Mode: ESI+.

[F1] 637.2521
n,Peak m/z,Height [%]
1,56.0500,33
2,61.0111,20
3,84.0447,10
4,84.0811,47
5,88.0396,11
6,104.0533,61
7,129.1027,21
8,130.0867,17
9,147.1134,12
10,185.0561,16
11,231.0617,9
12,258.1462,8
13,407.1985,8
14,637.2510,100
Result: Small ions: 147.1134 C6H15N2O2+, 130.0867 C6H12NO2+, 129.1027 C6H13N2O+, 88.0396 C3H6NO2+, 84.0811 C5H10N+, 84.0447 C4H6NO+, 56.0500 C3H6N+. Often a marker: 84.0811 (lysine or pipecolate immonium), 84.0447 (glutamate or glutamine fragment); isomers are possible. RT = 65 s

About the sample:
Sample origin: Homo sapiens
Mass spectrometer: Q Exactive
Clinical group: cystic fibrosis
Treatment: before Trikafta
Study: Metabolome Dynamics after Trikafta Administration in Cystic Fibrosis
